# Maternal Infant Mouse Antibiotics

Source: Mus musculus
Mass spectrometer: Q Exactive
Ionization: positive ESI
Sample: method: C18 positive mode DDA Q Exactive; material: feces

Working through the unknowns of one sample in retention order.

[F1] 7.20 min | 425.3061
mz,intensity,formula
81.070,100,C6H9+
167.070,77,C9H11O3+
89.060,69,
95.086,42,C7H11+
90.977,39,
109.102,34,C8H13+
133.086,31,
69.070,28,C5H9+
121.101,25,C9H13+
239.149,25,
93.070,24,C7H9+
91.892,23,
107.086,18,C8H11+
123.117,17,C9H15+
Ion C28H41O3+, likely [M+H]+ of C28H40O3; structure open. Estimated probability 0.88.
Possible structures for C28H40O3 [M+H]+ (probability): 0.24 COC1=CC(=O)C(C)=C(CC=C(C)CCC=C(C)CCC=C(C)CCC=C(C)C)C1=O; 0.21 CC(C)=CCCC(C)=CCCC(C)=CCCC1(C)COc2c(cc(O)c(C)c2C)C1=O; 0.05 CC(C)=CCCC(C)=CCCC(C)=CCCC1(C)CCc2cc(O)c(C=O)c(C)c2O1; 0.04 CC(C)=CCCC(C)=CCCC(C)=CCCC1(C)CC(=O)c2cc(O)c(C)c(C)c2O1; 0.46 none of these

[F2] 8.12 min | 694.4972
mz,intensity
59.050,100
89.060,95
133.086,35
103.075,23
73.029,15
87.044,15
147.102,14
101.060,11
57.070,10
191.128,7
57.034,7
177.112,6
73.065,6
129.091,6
By mass alone: 147.102 C7H15O3+, 133.086 C6H13O3+, 129.091 C7H13O2+, 103.075 C5H11O2+, 101.060 C5H9O2+, 89.060 C4H9O2+, 87.044 C4H7O2+, 73.065 C4H9O+, 73.029 C3H5O2+, 59.050 C3H7O+, 57.070 C4H9+, 57.034 C3H5O+.

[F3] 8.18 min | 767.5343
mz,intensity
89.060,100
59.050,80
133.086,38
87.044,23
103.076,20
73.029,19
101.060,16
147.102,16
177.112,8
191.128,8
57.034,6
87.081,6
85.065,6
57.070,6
By mass alone: 147.102 C7H15O3+, 133.086 C6H13O3+, 103.076 C5H11O2+, 101.060 C5H9O2+, 89.060 C4H9O2+, 87.081 C5H11O+, 87.044 C4H7O2+, 85.065 C5H9O+, 73.029 C3H5O2+, 59.050 C3H7O+, 57.070 C4H9+, 57.034 C3H5O+.

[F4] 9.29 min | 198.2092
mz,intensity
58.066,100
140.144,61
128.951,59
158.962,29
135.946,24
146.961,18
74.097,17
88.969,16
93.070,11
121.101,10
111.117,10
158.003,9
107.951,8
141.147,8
By mass alone: 140.144 C9H18N+.
